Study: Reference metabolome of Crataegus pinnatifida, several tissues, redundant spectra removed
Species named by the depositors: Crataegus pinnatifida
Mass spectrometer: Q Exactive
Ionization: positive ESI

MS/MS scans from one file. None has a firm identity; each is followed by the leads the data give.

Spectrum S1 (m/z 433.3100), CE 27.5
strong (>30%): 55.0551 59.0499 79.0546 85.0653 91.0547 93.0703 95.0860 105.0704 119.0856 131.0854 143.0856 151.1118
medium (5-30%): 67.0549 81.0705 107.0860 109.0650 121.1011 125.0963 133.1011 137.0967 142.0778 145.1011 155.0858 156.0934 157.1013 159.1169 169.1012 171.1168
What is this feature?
Best ion formula, uncertain: C30H41O2+. Likely class: Prenol lipids. Confidence 0.81.
Possible structures for C30H42O3 [M+H-H2O]+ (probability): CC(C=CC=C(C)C=CC1=C(C)CC(O)CC1(C)C)=CC=CC=C(C)C=CC(=O)C(C)(C)O (0.06); CC(C=CC=C(C)C=CC12OC1(C)CC(O)CC2(C)C)=CC=CC=C(C)C=CC=C(C)CO (in silico) (0.05); other (0.89)
Assigned peaks: 55.0551 = C4H7+; 59.0499 = C3H7O+; 67.0549 = C5H7+; 79.0546 = C6H7+; 81.0705 = C6H9+; 85.0653 = C5H9O+; 91.0547 = C7H7+; 93.0703 = C7H9+; 95.0860 = C7H11+; 105.0704 = C8H9+; 107.0860 = C8H11+; 109.0650 = C7H9O+; 119.0856 = C9H11+; 121.1011 = C9H13+; 125.0963 = C8H13O+; 131.0854 = C10H11+; 133.1011 = C10H13+; 137.0967 = C9H13O+; 142.0778 = C11H10+•; 143.0856 = C11H11+; 145.1011 = C11H13+; 151.1118 = C10H15O+; 155.0858 = C12H11+; 156.0934 = C12H12+•; 157.1013 = C12H13+; 159.1169 = C12H15+; 169.1012 = C13H13+; 171.1168 = C13H15+

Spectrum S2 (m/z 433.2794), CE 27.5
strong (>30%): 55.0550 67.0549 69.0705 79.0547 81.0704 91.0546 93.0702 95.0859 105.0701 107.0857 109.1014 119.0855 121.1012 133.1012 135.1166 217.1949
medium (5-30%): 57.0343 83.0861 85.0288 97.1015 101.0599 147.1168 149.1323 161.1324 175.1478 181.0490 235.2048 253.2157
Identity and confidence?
Best ion formula, uncertain: C22H41O8+. Confidence 0.83.
Assigned peaks: 55.0550 = C4H7+; 57.0343 = C3H5O+; 67.0549 = C5H7+; 69.0705 = C5H9+; 79.0547 = C6H7+; 81.0704 = C6H9+; 83.0861 = C6H11+; 85.0288 = C4H5O2+; 91.0546 = C7H7+; 93.0702 = C7H9+; 95.0859 = C7H11+; 97.1015 = C7H13+; 101.0599 = C5H9O2+; 105.0701 = C8H9+; 107.0857 = C8H11+; 109.1014 = C8H13+; 119.0855 = C9H11+; 121.1012 = C9H13+; 133.1012 = C10H13+; 135.1166 = C10H15+; 147.1168 = C11H15+; 149.1323 = C11H17+; 161.1324 = C12H17+; 175.1478 = C13H19+; 181.0490 = C9H9O4+; 217.1949 = C16H25+; 253.2157 = C16H29O2+

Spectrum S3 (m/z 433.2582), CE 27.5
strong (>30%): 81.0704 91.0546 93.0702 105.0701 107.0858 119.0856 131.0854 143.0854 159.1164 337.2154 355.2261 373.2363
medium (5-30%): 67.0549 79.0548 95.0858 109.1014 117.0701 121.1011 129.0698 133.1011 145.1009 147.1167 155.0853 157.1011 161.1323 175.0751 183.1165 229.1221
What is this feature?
Tentatively Oleandrigenin, CC(=O)OC1CC2(O)C3CCC4CC(O)CCC4(C)C3CCC2(C)C1C1=CC(=O)OC1 or a related isomer (C25H36O6, [M+H]+). Likely class: Steroids and steroid derivatives. Confidence 0.51.
Possible structures for C25H36O6 [M+H]+ (probability): Oleandrigenin, CC(=O)OC1CC2(O)C3CCC4CC(O)CCC4(C)C3CCC2(C)C1C1=CC(=O)OC1 (0.26); gitoxigenin 3-acetate, CC(=O)OC1CCC2(C)C(CCC3C2CCC2(C)C(C4=CC(=O)OC4)C(O)CC32O)C1 (0.04); CC(=O)OC1CCC2(C)C(CCC3C2CCC2(C)C(O)(C4=CC(=O)OC4)CCC32O)C1 (0.03); other (0.67)
Assigned peaks: 67.0549 = C5H7+; 79.0548 = C6H7+; 81.0704 = C6H9+; 91.0546 = C7H7+; 93.0702 = C7H9+; 95.0858 = C7H11+; 105.0701 = C8H9+; 107.0858 = C8H11+; 109.1014 = C8H13+; 117.0701 = C9H9+; 119.0856 = C9H11+; 121.1011 = C9H13+; 129.0698 = C10H9+; 131.0854 = C10H11+; 133.1011 = C10H13+; 143.0854 = C11H11+; 145.1009 = C11H13+; 147.1167 = C11H15+; 155.0853 = C12H11+; 157.1011 = C12H13+; 159.1164 = C12H15+; 161.1323 = C12H17+; 175.0751 = C11H11O2+; 183.1165 = C14H15+; 229.1221 = C15H17O2+; 337.2154 = C23H29O2+ (C2H8O4 lost); 355.2261 = C23H31O3+ (C2H6O3 lost)

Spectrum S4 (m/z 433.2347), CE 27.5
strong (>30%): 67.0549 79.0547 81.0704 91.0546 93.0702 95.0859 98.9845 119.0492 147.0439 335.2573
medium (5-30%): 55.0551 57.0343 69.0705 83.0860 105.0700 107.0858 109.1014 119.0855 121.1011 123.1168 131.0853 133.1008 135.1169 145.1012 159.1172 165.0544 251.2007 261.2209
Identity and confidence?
Ion C21H38O7P+, likely [M+H]+ of C21H37O7P; structure open. Likely class: Glycerophospholipids. Confidence 0.89.
Assigned peaks: 55.0551 = C4H7+; 57.0343 = C3H5O+; 67.0549 = C5H7+; 69.0705 = C5H9+; 79.0547 = C6H7+; 81.0704 = C6H9+; 83.0860 = C6H11+; 91.0546 = C7H7+; 93.0702 = C7H9+; 95.0859 = C7H11+; 98.9845 = H4O4P+; 105.0700 = C8H9+; 107.0858 = C8H11+; 109.1014 = C8H13+; 119.0492 = C8H7O+; 119.0855 = C9H11+; 121.1011 = C9H13+; 123.1168 = C9H15+; 131.0853 = C10H11+; 133.1008 = C10H13+; 135.1169 = C10H15+; 145.1012 = C11H13+; 147.0439 = C9H7O2+; 159.1172 = C12H15+; 165.0544 = C9H9O3+; 251.2007 = C16H27O2+; 261.2209 = C18H29O+; 335.2573 = C21H35O3+ (H3PO4 lost)

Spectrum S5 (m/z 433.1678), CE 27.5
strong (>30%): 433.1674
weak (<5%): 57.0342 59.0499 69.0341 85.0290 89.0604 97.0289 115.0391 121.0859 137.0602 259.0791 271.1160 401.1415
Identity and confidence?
Best ion formula, uncertain: C17H30NaO11+. Confidence 0.64.
Assigned peaks: 57.0342 = C3H5O+; 59.0499 = C3H7O+; 69.0341 = C4H5O+; 85.0290 = C4H5O2+; 89.0604 = C4H9O2+; 97.0289 = C5H5O2+; 115.0391 = C5H7O3+; 121.0859 = C5H13O3+; 137.0602 = C8H9O2+; 259.0791 = C9H16NaO7+; 271.1160 = C11H20NaO6+; 401.1415 = C16H26NaO10+ (CH4O lost); 433.1674 = C17H30NaO11+ precursor

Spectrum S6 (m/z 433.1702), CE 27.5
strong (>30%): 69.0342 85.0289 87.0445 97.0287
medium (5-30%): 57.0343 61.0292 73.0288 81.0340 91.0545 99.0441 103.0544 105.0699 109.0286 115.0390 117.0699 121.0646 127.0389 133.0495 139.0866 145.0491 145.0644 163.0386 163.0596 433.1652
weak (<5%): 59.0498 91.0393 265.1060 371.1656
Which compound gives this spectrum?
By mass alone: 145.0644 C10H9O+, 139.0866 C7H11N2O+, 133.0495 C5H9O4+, 127.0389 C6H7O3+, 121.0646 C8H9O+, 117.0699 C9H9+, 115.0390 C5H7O3+, 109.0286 C6H5O2+, 105.0699 C8H9+, 103.0544 C8H7+, 99.0441 C5H7O2+, 97.0287 C5H5O2+, 91.0545 C7H7+, 87.0445 C4H7O2+, 85.0289 C4H5O2+, 81.0340 C5H5O+, 73.0288 C3H5O2+. Formula: undetermined. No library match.

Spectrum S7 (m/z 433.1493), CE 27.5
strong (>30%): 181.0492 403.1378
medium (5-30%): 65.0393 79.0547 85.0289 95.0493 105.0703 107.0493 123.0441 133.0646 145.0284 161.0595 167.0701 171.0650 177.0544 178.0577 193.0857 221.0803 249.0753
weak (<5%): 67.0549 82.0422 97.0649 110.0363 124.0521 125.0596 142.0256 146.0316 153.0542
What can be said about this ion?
Ion C22H25O9+, likely [M+H]+ of C22H24O9; structure open. Confidence 0.83.
Possible structures for C22H24O9 [M+H]+ (probability): C=C(C(=O)c1cc(OC)c(O)c(OC)c1)C(CO)C(=O)c1cc(OC)c(O)c(OC)c1 (0.18); COc1cc(C2OC(=O)C3C(c4cc(OC)c(O)c(OC)c4)OCC23)cc(OC)c1O (in silico) (0.09); other (0.73)
Assigned peaks: 65.0393 = C5H5+; 67.0549 = C5H7+; 79.0547 = C6H7+; 85.0289 = C4H5O2+; 95.0493 = C6H7O+; 97.0649 = C6H9O+; 105.0703 = C8H9+; 107.0493 = C7H7O+; 123.0441 = C7H7O2+; 125.0596 = C7H9O2+; 133.0646 = C9H9O+; 145.0284 = C9H5O2+; 161.0595 = C10H9O2+; 167.0701 = C9H11O3+; 171.0650 = C8H11O4+; 177.0544 = C10H9O3+; 181.0492 = C9H9O4+; 193.0857 = C11H13O3+; 221.0803 = C12H13O4+; 249.0753 = C13H13O5+; 403.1378 = C21H23O8+ (CH2O lost)

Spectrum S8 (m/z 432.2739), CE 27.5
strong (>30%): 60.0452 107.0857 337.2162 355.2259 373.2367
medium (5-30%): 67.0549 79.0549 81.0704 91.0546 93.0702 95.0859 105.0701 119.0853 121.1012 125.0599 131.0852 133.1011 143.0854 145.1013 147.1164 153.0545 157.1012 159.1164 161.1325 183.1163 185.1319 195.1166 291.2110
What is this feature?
Best ion formula, uncertain: C25H38NO5+. Confidence 0.83.
Assigned peaks: 60.0452 = C2H6NO+; 67.0549 = C5H7+; 79.0549 = C6H7+; 81.0704 = C6H9+; 91.0546 = C7H7+; 93.0702 = C7H9+; 95.0859 = C7H11+; 105.0701 = C8H9+; 107.0857 = C8H11+; 119.0853 = C9H11+; 121.1012 = C9H13+; 125.0599 = C7H9O2+; 131.0852 = C10H11+; 133.1011 = C10H13+; 143.0854 = C11H11+; 145.1013 = C11H13+; 147.1164 = C11H15+; 153.0545 = C8H9O3+; 157.1012 = C12H13+; 159.1164 = C12H15+; 161.1325 = C12H17+; 183.1163 = C14H15+; 185.1319 = C14H17+; 195.1166 = C15H15+; 291.2110 = C22H27+; 337.2162 = C23H29O2+ (C2H9NO3 lost); 355.2259 = C23H31O3+ (C2H7NO2 lost); 373.2367 = C23H33O4+ (C2H5NO lost)

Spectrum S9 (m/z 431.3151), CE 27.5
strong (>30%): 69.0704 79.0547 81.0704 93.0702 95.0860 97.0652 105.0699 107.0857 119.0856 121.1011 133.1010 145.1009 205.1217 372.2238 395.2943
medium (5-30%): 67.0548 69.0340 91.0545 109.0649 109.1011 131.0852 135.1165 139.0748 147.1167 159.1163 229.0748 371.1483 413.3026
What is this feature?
Ion C27H43O4+, likely [M+H]+ of C27H42O4; structure open. Confidence 0.84.
Possible structures for C27H42O4 [M+H]+ (probability): CC(CCCC(C)C1CCC2C3C(O)CC4=CC(=O)CCC4(C)C3CCC12C)C(=O)O (0.08); 23S,25-dihydroxy-24-oxocholecalciferol, C=C1CCC(O)CC1=CC=C1CCCC2(C)C1CCC2C(C)CC(O)C(=O)C(C)(C)O (0.06); dihydroxy-24-oxocalciol, C=C1C(=CC=C2CCCC3(C)C2CCC3C(C)CCC(=O)C(C)(C)O)CC(O)CC1O (0.04); other (0.82)
Assigned peaks: 67.0548 = C5H7+; 69.0340 = C4H5O+; 69.0704 = C5H9+; 79.0547 = C6H7+; 81.0704 = C6H9+; 91.0545 = C7H7+; 93.0702 = C7H9+; 95.0860 = C7H11+; 97.0652 = C6H9O+; 105.0699 = C8H9+; 107.0857 = C8H11+; 109.0649 = C7H9O+; 109.1011 = C8H13+; 119.0856 = C9H11+; 121.1011 = C9H13+; 131.0852 = C10H11+; 133.1010 = C10H13+; 135.1165 = C10H15+; 139.0748 = C8H11O2+; 145.1009 = C11H13+; 147.1167 = C11H15+; 159.1163 = C12H15+; 205.1217 = C13H17O2+; 395.2943 = C27H39O2+ (2 H2O lost)

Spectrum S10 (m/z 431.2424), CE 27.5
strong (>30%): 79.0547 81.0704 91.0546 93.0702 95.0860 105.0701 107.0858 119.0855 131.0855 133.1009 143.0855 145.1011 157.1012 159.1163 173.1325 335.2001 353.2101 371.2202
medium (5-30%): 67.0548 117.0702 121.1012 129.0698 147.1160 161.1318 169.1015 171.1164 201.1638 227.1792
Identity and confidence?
Ion C25H35O6+, likely [M+H]+ of C25H34O6; structure open. Likely class: Steroids and steroid derivatives. Confidence 0.73.
Assigned peaks: 67.0548 = C5H7+; 79.0547 = C6H7+; 81.0704 = C6H9+; 91.0546 = C7H7+; 93.0702 = C7H9+; 95.0860 = C7H11+; 105.0701 = C8H9+; 107.0858 = C8H11+; 117.0702 = C9H9+; 119.0855 = C9H11+; 121.1012 = C9H13+; 129.0698 = C10H9+; 131.0855 = C10H11+; 133.1009 = C10H13+; 143.0855 = C11H11+; 145.1011 = C11H13+; 147.1160 = C11H15+; 157.1012 = C12H13+; 159.1163 = C12H15+; 161.1318 = C12H17+; 169.1015 = C13H13+; 171.1164 = C13H15+; 173.1325 = C13H17+; 201.1638 = C15H21+; 227.1792 = C17H23+; 335.2001 = C23H27O2+ (C2H8O4 lost)

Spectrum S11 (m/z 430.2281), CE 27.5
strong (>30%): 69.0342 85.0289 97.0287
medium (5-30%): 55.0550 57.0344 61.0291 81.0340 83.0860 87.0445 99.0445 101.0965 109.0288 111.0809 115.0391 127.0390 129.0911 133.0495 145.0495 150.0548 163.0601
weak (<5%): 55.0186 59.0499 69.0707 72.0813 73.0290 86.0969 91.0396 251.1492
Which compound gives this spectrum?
Ion C17H36NO11+, likely [M+NH4]+ of C17H32O11; structure open. Likely class: Fatty Acyls. Confidence 0.88.
Possible structures for C17H32O11 [M+NH4]+ (probability): CCCCCOC1OC(CO)C(OC2OC(CO)C(O)C(O)C2O)C(O)C1O (0.06); CCCC(C)OC1OC(COC2OC(CO)C(O)C(O)C2O)C(O)C(O)C1O (0.04); Isopentyl gentiobioside, CC(C)CCOC1OC(COC2OC(CO)C(O)C(O)C2O)C(O)C(O)C1O (0.03); other (0.87)
Assigned peaks: 55.0550 = C4H7+; 57.0344 = C3H5O+; 61.0291 = C2H5O2+; 69.0342 = C4H5O+; 69.0707 = C5H9+; 81.0340 = C5H5O+; 83.0860 = C6H11+; 85.0289 = C4H5O2+; 87.0445 = C4H7O2+; 91.0396 = C3H7O3+; 97.0287 = C5H5O2+; 99.0445 = C5H7O2+; 101.0965 = C6H13O+; 109.0288 = C6H5O2+; 111.0809 = C7H11O+; 115.0391 = C5H7O3+; 127.0390 = C6H7O3+; 129.0911 = C7H13O2+; 133.0495 = C5H9O4+; 145.0495 = C6H9O4+; 150.0548 = C8H8NO2+; 163.0601 = C6H11O5+

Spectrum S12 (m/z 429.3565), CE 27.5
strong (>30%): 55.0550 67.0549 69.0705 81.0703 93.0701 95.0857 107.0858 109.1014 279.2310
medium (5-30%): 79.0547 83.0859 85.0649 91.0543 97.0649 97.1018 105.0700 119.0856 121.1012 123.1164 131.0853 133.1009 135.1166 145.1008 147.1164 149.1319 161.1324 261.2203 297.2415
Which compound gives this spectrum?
Tentatively the lipid MG 22:1;O (C25H48O5, [M+H]+). Confidence 0.58.
Assigned peaks: 55.0550 = C4H7+; 67.0549 = C5H7+; 69.0705 = C5H9+; 79.0547 = C6H7+; 81.0703 = C6H9+; 83.0859 = C6H11+; 85.0649 = C5H9O+; 91.0543 = C7H7+; 93.0701 = C7H9+; 95.0857 = C7H11+; 97.0649 = C6H9O+; 97.1018 = C7H13+; 105.0700 = C8H9+; 107.0858 = C8H11+; 109.1014 = C8H13+; 119.0856 = C9H11+; 121.1012 = C9H13+; 123.1164 = C9H15+; 131.0853 = C10H11+; 133.1009 = C10H13+; 135.1166 = C10H15+; 145.1008 = C11H13+; 147.1164 = C11H15+; 149.1319 = C11H17+; 161.1324 = C12H17+

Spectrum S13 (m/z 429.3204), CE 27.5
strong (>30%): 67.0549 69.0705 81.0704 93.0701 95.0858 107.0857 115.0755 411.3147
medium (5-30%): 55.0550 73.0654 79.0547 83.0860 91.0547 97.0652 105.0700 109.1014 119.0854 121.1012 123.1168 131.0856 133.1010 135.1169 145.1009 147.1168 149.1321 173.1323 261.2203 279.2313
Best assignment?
By mass alone: 173.1323 C13H17+, 149.1321 C11H17+, 147.1168 C11H15+, 145.1009 C11H13+, 135.1169 C10H15+, 133.1010 C10H13+, 131.0856 C10H11+, 123.1168 C9H15+, 121.1012 C9H13+, 119.0854 C9H11+, 115.0755 C6H11O2+, 109.1014 C8H13+, 107.0857 C8H11+, 105.0700 C8H9+, 97.0652 C6H9O+, 95.0858 C7H11+, 93.0701 C7H9+, 91.0547 C7H7+, 83.0860 C6H11+, 81.0704 C6H9+, 79.0547 C6H7+. Formula: undetermined. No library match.

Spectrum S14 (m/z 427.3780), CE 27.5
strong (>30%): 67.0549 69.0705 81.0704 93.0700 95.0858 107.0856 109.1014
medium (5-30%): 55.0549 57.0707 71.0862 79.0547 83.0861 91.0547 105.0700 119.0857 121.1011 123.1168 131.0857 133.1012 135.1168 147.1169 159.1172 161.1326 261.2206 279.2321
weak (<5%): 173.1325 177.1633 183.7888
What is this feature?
Best ion formula, uncertain: C26H51O4+. This spectrum alone may not be enough to confirm it. Confidence 0.68.
Possible structures for C26H50O4 [M+H]+ (probability): bis (2ethylhexyl) sebacate, CCCCC(CC)COC(=O)CCCCCCCCC(=O)OCC(CC)CCCC (0.09); Dioctyl sebacate, CCCCCCCCOC(=O)CCCCCCCCC(=O)OCCCCCCCC (0.05); other (0.86)
Assigned peaks: 55.0549 = C4H7+; 57.0707 = C4H9+; 67.0549 = C5H7+; 69.0705 = C5H9+; 71.0862 = C5H11+; 79.0547 = C6H7+; 81.0704 = C6H9+; 83.0861 = C6H11+; 91.0547 = C7H7+; 93.0700 = C7H9+; 95.0858 = C7H11+; 105.0700 = C8H9+; 107.0856 = C8H11+; 109.1014 = C8H13+; 119.0857 = C9H11+; 121.1011 = C9H13+; 123.1168 = C9H15+; 131.0857 = C10H11+; 133.1012 = C10H13+; 135.1168 = C10H15+; 147.1169 = C11H15+; 159.1172 = C12H15+; 161.1326 = C12H17+; 173.1325 = C13H17+; 177.1633 = C13H21+

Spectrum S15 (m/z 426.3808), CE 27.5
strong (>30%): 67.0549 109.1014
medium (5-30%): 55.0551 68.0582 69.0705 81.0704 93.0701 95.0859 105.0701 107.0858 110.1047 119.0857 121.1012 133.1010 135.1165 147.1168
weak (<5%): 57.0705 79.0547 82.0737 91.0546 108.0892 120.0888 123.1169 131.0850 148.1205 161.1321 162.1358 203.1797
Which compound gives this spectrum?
By mass alone: 147.1168 C11H15+, 135.1165 C10H15+, 133.1010 C10H13+, 121.1012 C9H13+, 119.0857 C9H11+, 109.1014 C8H13+, 107.0858 C8H11+, 105.0701 C8H9+, 95.0859 C7H11+, 93.0701 C7H9+, 81.0704 C6H9+. Formula: undetermined. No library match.
